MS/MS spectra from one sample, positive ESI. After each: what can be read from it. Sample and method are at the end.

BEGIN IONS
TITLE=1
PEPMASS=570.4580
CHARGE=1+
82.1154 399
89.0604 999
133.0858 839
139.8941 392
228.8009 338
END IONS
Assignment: Ion formula probably C29H64NO9+. Confidence 0.64. RT = 0.3 min Energy setting: 25.
Assigned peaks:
  89.0604: C4H9O2+
  133.0858: C6H13O3+

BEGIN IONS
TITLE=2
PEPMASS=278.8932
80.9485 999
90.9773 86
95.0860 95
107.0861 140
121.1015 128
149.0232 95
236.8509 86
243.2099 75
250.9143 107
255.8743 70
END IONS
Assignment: Reads as inorganic or metal-containing ion. A better scan would help confirm this. Confidence 0.78. The spectrum may be mixed. RT = 0.4 min Energy setting: 25.

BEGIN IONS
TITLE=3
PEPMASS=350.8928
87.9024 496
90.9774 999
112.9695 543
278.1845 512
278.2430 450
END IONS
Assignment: Reads as inorganic or metal-containing ion. Confidence 0.65. RT = 0.4 min Energy setting: 25.

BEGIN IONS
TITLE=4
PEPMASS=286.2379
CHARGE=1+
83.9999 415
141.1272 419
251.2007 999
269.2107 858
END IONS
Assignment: The ion is C16H32NO3+. RT = 0.4 min Energy setting: 25.

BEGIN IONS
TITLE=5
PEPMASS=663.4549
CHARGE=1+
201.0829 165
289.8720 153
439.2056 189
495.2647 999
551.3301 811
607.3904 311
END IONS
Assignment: The ion is C42H64O4P+. A better scan would help confirm this. RT = 0.4 min Energy setting: 25.

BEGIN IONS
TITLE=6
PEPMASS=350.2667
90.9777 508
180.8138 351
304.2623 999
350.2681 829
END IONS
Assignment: Ion formula probably C19H37NNaO3+. Confidence 0.84. RT = 0.4 min Energy setting: 25.
Possible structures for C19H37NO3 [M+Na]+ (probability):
  Val-C14:0, CCCCCCCCCCCCCC(=O)NC(C(=O)O)C(C)C 0.09
  Ala-C16:0, CCCCCCCCCCCCCCCC(=O)NC(C)C(=O)O 0.06
  something else 0.85
Assigned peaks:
  304.2623: C18H35NNaO+ loss of CH2O2
  350.2681: C19H37NNaO3+ (precursor)

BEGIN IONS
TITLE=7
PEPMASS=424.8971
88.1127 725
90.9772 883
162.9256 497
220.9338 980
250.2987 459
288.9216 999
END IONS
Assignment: Reads as inorganic or metal-containing ion. Confidence 0.80. The spectrum may be mixed. RT = 0.4 min Energy setting: 25.

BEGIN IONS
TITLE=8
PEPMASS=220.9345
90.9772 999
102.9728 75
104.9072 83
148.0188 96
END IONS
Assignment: Reads as inorganic or metal-containing ion. Confidence 0.65. RT = 0.4 min Energy setting: 25.

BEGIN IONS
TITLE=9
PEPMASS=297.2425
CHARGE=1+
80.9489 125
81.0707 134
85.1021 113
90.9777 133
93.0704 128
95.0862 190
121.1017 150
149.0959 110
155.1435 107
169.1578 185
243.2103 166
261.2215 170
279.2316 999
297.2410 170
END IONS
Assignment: The ion is C18H33O3+. RT = 0.3 min Energy setting: 25.

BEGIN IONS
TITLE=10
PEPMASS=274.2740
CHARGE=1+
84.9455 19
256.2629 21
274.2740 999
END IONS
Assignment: Ion formula probably C16H36NO2+. A better scan would help confirm this. RT = 0.3 min Energy setting: 25.

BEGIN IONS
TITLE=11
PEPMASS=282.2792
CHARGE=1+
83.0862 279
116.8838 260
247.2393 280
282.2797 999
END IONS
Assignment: Ion formula probably C18H36NO+. RT = 0.4 min Energy setting: 25.

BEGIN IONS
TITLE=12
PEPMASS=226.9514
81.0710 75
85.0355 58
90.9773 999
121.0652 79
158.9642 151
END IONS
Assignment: Reads as inorganic or metal-containing ion. Confidence 0.65. RT = 0.3 min Energy setting: 25.

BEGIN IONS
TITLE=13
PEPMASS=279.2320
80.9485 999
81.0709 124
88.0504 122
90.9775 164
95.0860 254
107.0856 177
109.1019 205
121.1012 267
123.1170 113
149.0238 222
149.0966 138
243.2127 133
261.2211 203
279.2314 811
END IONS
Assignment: By mass alone: 149.0966 C10H13O+, 123.1170 C9H15+, 109.1019 C8H13+, 107.0856 C8H11+, 95.0860 C7H11+. The spectrum may be mixed. RT = 0.3 min Energy setting: 25.

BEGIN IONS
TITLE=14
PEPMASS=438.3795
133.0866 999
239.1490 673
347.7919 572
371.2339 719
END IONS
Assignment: The ion is C23H52NO6+. A better scan would help confirm this. RT = 0.4 min Energy setting: 25.

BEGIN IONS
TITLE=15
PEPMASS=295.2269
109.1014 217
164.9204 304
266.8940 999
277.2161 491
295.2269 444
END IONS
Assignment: Ion formula probably C18H31O3+. A better scan would help confirm this. The spectrum may be mixed. RT = 0.4 min Energy setting: 25.

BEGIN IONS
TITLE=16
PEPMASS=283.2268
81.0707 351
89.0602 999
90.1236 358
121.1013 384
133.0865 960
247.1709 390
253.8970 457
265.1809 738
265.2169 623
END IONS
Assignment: Ion formula probably C17H31O3+. Confidence 0.84. The spectrum may be mixed. RT = 0.4 min Energy setting: 25.
Assigned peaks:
  81.0707: C6H9+
  121.1013: C9H13+
  265.2169: C17H29O2+ loss of H2O

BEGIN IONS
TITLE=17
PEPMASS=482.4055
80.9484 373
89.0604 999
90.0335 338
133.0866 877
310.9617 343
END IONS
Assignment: The ion is C25H56NO7+. Class: Organooxygen compounds. A better scan would help confirm this. Confidence 0.98. RT = 0.3 min Energy setting: 25.

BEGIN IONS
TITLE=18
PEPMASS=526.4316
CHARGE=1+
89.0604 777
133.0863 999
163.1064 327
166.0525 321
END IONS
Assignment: Ion formula probably C27H60NO8+. Confidence 0.64. RT = 0.4 min Energy setting: 25.
Possible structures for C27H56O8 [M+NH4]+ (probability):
  CCCCCCCCCCCCCOCCOCCOCCOCCOCCOCCOCCO 0.07
  CCCCCCCOCCOCCOCCOCCOCCOCCOCCOCCCCCC 0.03
  something else 0.90

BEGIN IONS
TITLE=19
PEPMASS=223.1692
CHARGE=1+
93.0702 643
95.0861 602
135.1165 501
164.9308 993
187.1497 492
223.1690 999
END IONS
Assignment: The ion is C14H23O2+. Confidence 0.94. RT = 0.3 min Energy setting: 25.
Possible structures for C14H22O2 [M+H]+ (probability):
  C=C(C)C1C=CC(C)(OC(=O)C(C)C)CC1 0.12
  C=C(C)C1CC=C(C)C(OC(=O)C(C)C)C1 0.06
  CC1=CC(OC(=O)C(C)C)C2CC1C2(C)C 0.05
  something else 0.77
Assigned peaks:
  93.0702: C7H9+
  95.0861: C7H11+
  187.1497: C14H19+ loss of 2 H2O
  223.1690: C14H23O2+ (precursor)

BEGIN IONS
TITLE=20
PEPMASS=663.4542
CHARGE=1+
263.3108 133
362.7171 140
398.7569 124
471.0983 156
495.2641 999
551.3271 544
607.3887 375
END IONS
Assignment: The ion is C42H64O4P+. A better scan would help confirm this. RT = 0.3 min Energy setting: 25.

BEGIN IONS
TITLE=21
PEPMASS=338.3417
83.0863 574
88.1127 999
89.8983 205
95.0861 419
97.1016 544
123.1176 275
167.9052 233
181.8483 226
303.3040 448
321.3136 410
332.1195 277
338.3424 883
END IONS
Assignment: Likely the lipid FA 22:1 amide (C22H43NO, [M+H]+). Confidence 0.77. RT = 0.3 min Energy setting: 25.
Assigned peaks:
  83.0863: C6H11+
  88.1127: C5H14N+
  95.0861: C7H11+
  97.1016: C7H13+
  123.1176: C9H15+
  338.3424: C22H44NO+ (precursor)

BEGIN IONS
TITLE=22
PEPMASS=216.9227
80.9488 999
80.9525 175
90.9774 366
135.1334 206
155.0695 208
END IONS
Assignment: Reads as inorganic or metal-containing ion. Confidence 0.65. The spectrum may be mixed. RT = 0.4 min Energy setting: 25.

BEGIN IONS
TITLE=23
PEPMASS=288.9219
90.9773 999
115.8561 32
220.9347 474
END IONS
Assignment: Reads as inorganic or metal-containing ion. A better scan would help confirm this. Confidence 0.78. RT = 0.4 min Energy setting: 25.

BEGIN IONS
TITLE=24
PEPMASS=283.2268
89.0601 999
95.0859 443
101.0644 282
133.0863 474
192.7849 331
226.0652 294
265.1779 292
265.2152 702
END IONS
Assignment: Ion formula probably C17H31O3+. A better scan would help confirm this. Confidence 0.82. The spectrum may be mixed. RT = 0.3 min Energy setting: 25.
Assigned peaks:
  95.0859: C7H11+

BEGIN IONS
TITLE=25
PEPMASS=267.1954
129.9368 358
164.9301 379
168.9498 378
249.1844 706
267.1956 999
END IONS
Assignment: Ion formula probably C16H27O3+. A better scan would help confirm this. RT = 0.4 min Energy setting: 25.

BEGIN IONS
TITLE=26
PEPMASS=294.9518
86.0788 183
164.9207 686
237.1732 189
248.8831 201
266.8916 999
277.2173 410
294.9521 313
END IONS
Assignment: Reads as inorganic or metal-containing ion. Confidence 0.80. The spectrum may be mixed. RT = 0.4 min Energy setting: 25.

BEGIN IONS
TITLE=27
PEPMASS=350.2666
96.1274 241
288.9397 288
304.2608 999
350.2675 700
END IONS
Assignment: Ion formula probably C19H37NNaO3+. A better scan would help confirm this. RT = 0.3 min Energy setting: 25.

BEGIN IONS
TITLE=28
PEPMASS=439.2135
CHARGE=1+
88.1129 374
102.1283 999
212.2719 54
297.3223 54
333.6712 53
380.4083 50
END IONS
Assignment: Formula candidates: C27H27N4O2+ (64% of fragment height). By mass alone: 102.1283 C6H16N+, 88.1129 C5H14N+. RT = 0.5 min Energy setting: 25.

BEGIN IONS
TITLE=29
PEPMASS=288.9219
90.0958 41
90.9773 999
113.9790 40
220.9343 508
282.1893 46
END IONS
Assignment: Reads as inorganic or metal-containing ion. Confidence 0.65. RT = 0.3 min Energy setting: 25.

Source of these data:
Organism: Homo sapiens
MS platform: Thermo Q Exactive Orbitrap
Run details: blank injection
Sample: method: positive ion mode; extract: methanol-chloroform lipid extraction; strain: RCC4; material: renal cancer cells; genotype: control shRNA (shNC); medium: DMEM with 10% fetal bovine serum
Title: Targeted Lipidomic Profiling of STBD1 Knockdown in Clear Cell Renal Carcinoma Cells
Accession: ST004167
